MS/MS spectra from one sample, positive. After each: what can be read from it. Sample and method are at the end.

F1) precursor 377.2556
productMz:55.055 y:28 id:C4H7+ / productMz:67.055 y:11 id:C5H7+ / productMz:69.034 y:4 id:C4H5O+ / productMz:69.070 y:8 id:C5H9+ / productMz:79.055 y:21 id:C6H7+ / productMz:81.070 y:16 id:C6H9+ / productMz:83.050 y:5 id:C5H7O+ / productMz:83.086 y:24 id:C6H11+ / productMz:85.065 y:4 / productMz:95.086 y:4 id:C7H11+ / productMz:97.101 y:82 id:C7H13+ / productMz:107.086 y:32 id:C8H11+ / productMz:125.096 y:100 id:C8H13O+ / productMz:126.100 y:4 / productMz:143.107 y:28 id:C8H15O2+ / productMz:199.133 y:15 id:C11H19O3+ / productMz:217.144 y:90 id:C11H21O4+ / productMz:218.147 y:6 / productMz:267.195 y:6 id:C16H27O3+ / productMz:341.233 y:5 id:C19H33O5+ / productMz:359.244 y:78 id:C19H35O6+ / productMz:360.246 y:8
-> Ion formula probably C19H37O7+. Eluted at 3.6 min.

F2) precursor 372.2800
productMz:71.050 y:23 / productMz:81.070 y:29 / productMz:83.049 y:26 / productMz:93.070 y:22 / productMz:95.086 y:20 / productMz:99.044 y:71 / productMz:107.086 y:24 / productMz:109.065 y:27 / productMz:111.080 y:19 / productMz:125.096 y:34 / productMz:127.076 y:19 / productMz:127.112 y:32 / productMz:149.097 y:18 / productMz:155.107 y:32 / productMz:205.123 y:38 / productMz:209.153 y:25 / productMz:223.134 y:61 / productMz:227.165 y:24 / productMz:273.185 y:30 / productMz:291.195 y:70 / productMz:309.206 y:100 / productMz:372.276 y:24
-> Small ions: 149.097 C10H13O+, 127.076 C7H11O2+, 125.096 C8H13O+, 109.065 C7H9O+, 107.086 C8H11+, 99.044 C5H7O2+, 95.086 C7H11+, 93.070 C7H9+, 83.049 C5H7O+, 81.070 C6H9+, 71.050 C4H7O+. Eluted at 3.6 min.

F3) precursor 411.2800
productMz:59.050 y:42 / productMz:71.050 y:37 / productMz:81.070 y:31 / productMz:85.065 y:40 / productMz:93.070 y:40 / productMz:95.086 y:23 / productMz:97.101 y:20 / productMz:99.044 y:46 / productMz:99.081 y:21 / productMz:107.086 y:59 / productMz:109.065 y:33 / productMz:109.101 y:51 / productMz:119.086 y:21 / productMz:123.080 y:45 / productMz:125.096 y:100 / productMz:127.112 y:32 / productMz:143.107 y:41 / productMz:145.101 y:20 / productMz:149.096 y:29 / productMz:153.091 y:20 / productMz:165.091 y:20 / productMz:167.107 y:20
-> Small ions: 149.096 C10H13O+, 145.101 C11H13+, 143.107 C8H15O2+, 119.086 C9H11+, 109.101 C8H13+, 109.065 C7H9O+, 107.086 C8H11+, 99.081 C6H11O+, 97.101 C7H13+, 95.086 C7H11+, 93.070 C7H9+, 85.065 C5H9O+, 81.070 C6H9+, 71.050 C4H7O+, 59.050 C3H7O+. Eluted at 3.6 min.

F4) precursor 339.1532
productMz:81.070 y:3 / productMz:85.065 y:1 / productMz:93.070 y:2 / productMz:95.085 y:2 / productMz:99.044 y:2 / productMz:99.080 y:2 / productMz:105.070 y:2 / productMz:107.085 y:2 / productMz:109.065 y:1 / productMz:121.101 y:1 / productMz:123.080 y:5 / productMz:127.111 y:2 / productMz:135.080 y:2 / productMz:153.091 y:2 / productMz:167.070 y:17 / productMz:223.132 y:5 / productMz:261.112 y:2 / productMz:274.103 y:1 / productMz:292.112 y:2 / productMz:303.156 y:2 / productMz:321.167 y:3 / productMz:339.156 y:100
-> Small ions: 121.101 C9H13+, 109.065 C7H9O+, 107.085 C8H11+, 105.070 C8H9+, 95.085 C7H11+, 93.070 C7H9+, 81.070 C6H9+. Eluted at 3.6 min.

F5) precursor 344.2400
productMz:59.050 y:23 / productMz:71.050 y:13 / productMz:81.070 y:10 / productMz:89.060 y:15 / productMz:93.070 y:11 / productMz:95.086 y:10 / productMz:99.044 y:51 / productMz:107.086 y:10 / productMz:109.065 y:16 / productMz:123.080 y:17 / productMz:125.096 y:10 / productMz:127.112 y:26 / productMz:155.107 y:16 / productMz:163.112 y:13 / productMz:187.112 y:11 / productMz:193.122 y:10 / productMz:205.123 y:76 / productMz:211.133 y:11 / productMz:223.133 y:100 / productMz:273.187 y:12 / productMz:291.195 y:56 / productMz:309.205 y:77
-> Small ions: 125.096 C8H13O+, 109.065 C7H9O+, 107.086 C8H11+, 99.044 C5H7O2+, 95.086 C7H11+, 93.070 C7H9+, 89.060 C4H9O2+, 81.070 C6H9+, 71.050 C4H7O+, 59.050 C3H7O+. Commonly read as 89.060 (polyethylene glycol unit), though other structures fit. Eluted at 3.6 min.

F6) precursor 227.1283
productMz:55.055 y:28 id:C4H7+ / productMz:71.050 y:26 id:C4H7O+ / productMz:81.070 y:33 id:C6H9+ / productMz:84.960 y:64 / productMz:93.070 y:41 id:C7H9+ / productMz:95.086 y:32 id:C7H11+ / productMz:97.101 y:31 id:C7H13+ / productMz:99.044 y:36 id:C5H7O2+ / productMz:107.086 y:37 id:C8H11+ / productMz:109.101 y:100 id:C8H13+ / productMz:121.101 y:31 id:C9H13+ / productMz:123.081 y:64 id:C8H11O+ / productMz:125.096 y:51 id:C8H13O+ / productMz:127.112 y:29 id:C8H15O+ / productMz:133.102 y:29 id:C10H13+ / productMz:151.112 y:61 id:C10H15O+ / productMz:162.008 y:65 / productMz:163.002 y:52 / productMz:167.071 y:63 id:C9H11O3+ / productMz:177.055 y:29 / productMz:209.154 y:93 / productMz:227.128 y:99 id:precursor
-> Ion formula probably C12H19O4+. Eluted at 3.6 min.

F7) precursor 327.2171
productMz:59.050 y:35 id:C3H7O+ / productMz:71.050 y:46 id:C4H7O+ / productMz:81.070 y:33 id:C6H9+ / productMz:83.049 y:38 id:C5H7O+ / productMz:95.086 y:45 id:C7H11+ / productMz:97.065 y:30 id:C6H9O+ / productMz:99.044 y:85 id:C5H7O2+ / productMz:107.086 y:33 id:C8H11+ / productMz:109.065 y:36 id:C7H9O+ / productMz:109.101 y:31 id:C8H13+ / productMz:121.101 y:34 id:C9H13+ / productMz:123.081 y:28 id:C8H11O+ / productMz:125.096 y:41 id:C8H13O+ / productMz:127.112 y:56 id:C8H15O+ / productMz:137.096 y:29 id:C9H13O+ / productMz:155.107 y:42 id:C9H15O2+ / productMz:163.112 y:73 id:C11H15O+ / productMz:205.123 y:100 / productMz:223.134 y:83 id:C13H19O3+ / productMz:249.185 y:51 id:C16H25O2+ / productMz:291.194 y:89 id:C18H27O3+ / productMz:309.206 y:43 id:C18H29O4+
-> Composition C18H31O5+; not identified further. Eluted at 3.6 min.

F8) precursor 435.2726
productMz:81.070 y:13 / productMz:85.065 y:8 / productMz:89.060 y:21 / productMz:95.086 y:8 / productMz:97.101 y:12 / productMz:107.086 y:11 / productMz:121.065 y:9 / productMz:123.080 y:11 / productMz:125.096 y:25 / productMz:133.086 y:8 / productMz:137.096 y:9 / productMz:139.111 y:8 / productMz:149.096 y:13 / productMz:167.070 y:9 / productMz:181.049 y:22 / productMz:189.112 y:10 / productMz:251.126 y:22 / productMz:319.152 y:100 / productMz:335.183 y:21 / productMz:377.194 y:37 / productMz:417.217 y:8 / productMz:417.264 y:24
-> Precursor loses H2O to 417.264. Small ions: 149.096 C10H13O+, 133.086 C6H13O3+, 125.096 C8H13O+, 121.065 C8H9O+, 107.086 C8H11+, 97.101 C7H13+, 95.086 C7H11+, 89.060 C4H9O2+, 85.065 C5H9O+, 81.070 C6H9+. Commonly read as 89.060 (polyethylene glycol unit), though other structures fit. Candidate ion formulas, none certain: C23H40NaO6+ 0.18. Eluted at 3.7 min.

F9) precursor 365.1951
productMz:71.050 y:5 id:C4H7O+ / productMz:81.070 y:5 id:C6H9+ / productMz:83.086 y:4 id:C6H11+ / productMz:93.070 y:5 id:C7H9+ / productMz:95.086 y:10 id:C7H11+ / productMz:97.065 y:5 id:C6H9O+ / productMz:99.044 y:10 id:C5H7O2+ / productMz:107.086 y:5 id:C8H11+ / productMz:109.102 y:6 id:C8H13+ / productMz:119.086 y:4 id:C9H11+ / productMz:121.101 y:4 id:C9H13+ / productMz:123.081 y:5 id:C8H11O+ / productMz:125.096 y:5 id:C8H13O+ / productMz:135.081 y:5 id:C9H11O+ / productMz:137.096 y:4 id:C9H13O+ / productMz:139.112 y:4 id:C9H15O+ / productMz:145.101 y:5 id:C11H13+ / productMz:265.141 y:5 id:C13H22NaO4+ / productMz:293.210 y:5 / productMz:347.184 y:11 id:C18H28NaO5+ / productMz:347.221 y:5 / productMz:365.194 y:100 id:precursor
-> Ion formula probably C18H30NaO6+. Eluted at 3.6 min.

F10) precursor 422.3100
productMz:67.055 y:16 id:C5H7+ / productMz:69.070 y:11 id:C5H9+ / productMz:81.070 y:14 id:C6H9+ / productMz:83.086 y:12 id:C6H11+ / productMz:93.070 y:13 id:C7H9+ / productMz:97.101 y:17 id:C7H13+ / productMz:109.101 y:31 id:C8H13+ / productMz:123.042 y:21 / productMz:125.096 y:30 id:C8H13O+ / productMz:143.071 y:22 id:C7H11O3+ / productMz:155.107 y:10 id:C9H15O2+ / productMz:173.118 y:33 id:C9H17O3+ / productMz:189.112 y:18 id:C9H17O4+ / productMz:199.097 y:24 id:C10H15O4+ / productMz:217.107 y:14 id:C10H17O5+ / productMz:227.128 y:69 id:C12H19O4+ / productMz:229.144 y:100 id:C12H21O4+ / productMz:245.139 y:23 / productMz:269.174 y:30 / productMz:277.216 y:10 id:C18H29O2+ / productMz:351.253 y:13 id:C21H35O4+ / productMz:387.202 y:44
-> Tentatively the lipid MG 18:1;O3 (C21H40O7, [M+NH4]+). Eluted at 3.6 min.

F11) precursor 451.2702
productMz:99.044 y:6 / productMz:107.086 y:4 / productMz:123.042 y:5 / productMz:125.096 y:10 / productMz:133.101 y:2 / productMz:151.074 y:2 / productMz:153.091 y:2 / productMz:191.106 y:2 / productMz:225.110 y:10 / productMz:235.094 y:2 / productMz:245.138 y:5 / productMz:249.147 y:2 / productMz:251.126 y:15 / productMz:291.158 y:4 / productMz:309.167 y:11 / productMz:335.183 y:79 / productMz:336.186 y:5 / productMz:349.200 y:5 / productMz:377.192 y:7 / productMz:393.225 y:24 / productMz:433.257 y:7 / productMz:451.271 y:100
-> Ion formula probably C25H39O7+. A better scan would help confirm this. Eluted at 3.6 min.

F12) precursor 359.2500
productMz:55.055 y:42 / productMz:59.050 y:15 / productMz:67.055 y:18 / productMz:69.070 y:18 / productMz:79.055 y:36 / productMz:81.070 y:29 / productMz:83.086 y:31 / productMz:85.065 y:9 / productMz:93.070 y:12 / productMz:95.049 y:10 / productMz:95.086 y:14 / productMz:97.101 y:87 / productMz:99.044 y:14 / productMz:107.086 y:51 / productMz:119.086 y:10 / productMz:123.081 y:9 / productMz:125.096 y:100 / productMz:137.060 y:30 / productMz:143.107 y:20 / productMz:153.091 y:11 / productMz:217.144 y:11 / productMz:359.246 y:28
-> Small ions: 125.096 C8H13O+, 123.081 C8H11O+, 119.086 C9H11+, 107.086 C8H11+, 97.101 C7H13+, 95.086 C7H11+, 95.049 C6H7O+, 93.070 C7H9+, 85.065 C5H9O+, 83.086 C6H11+, 81.070 C6H9+, 79.055 C6H7+, 69.070 C5H9+, 67.055 C5H7+, 59.050 C3H7O+, 55.055 C4H7+. Eluted at 3.6 min.

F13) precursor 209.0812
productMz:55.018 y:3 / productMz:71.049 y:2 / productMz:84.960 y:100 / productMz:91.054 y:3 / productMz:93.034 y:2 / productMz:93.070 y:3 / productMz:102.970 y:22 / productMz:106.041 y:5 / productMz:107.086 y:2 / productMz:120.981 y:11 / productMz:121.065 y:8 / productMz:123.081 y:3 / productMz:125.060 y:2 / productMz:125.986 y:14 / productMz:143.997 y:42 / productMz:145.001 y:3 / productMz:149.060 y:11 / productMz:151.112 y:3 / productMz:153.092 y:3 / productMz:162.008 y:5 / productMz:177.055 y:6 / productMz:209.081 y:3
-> Composition C11H13O4+; not identified further. A better scan would help confirm this. Some main peaks are unassigned, so the spectrum may be mixed. Eluted at 3.6 min.

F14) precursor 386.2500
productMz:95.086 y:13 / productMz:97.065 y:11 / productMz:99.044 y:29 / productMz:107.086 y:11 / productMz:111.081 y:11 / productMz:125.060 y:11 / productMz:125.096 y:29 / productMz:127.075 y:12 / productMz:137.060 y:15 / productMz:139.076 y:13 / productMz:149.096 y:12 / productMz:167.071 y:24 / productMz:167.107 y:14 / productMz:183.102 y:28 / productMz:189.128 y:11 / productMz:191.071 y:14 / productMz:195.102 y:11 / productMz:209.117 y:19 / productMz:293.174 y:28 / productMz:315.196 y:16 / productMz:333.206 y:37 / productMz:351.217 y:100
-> Small ions: 125.060 C7H9O2+, 111.081 C7H11O+, 107.086 C8H11+, 99.044 C5H7O2+, 97.065 C6H9O+, 95.086 C7H11+. Eluted at 3.6 min.

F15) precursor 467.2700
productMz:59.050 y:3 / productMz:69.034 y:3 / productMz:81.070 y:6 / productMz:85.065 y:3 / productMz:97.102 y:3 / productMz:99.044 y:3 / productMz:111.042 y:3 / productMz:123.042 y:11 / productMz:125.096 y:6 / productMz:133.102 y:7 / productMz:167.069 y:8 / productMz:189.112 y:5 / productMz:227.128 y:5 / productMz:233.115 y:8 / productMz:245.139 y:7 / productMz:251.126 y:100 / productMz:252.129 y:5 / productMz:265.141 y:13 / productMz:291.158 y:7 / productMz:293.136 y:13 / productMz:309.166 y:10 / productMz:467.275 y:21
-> Small ions: 133.102 C10H13+, 125.096 C8H13O+, 81.070 C6H9+. Eluted at 3.6 min.

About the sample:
Source: Homo sapiens
Mass spectrometer: Q Exactive
Extract: ethanol-water (9:1)
Material: arm skin
Clinical group: healthy
Method: C18 positive ESI, Q Exactive
Project: Amerindians UrbanizationGradient
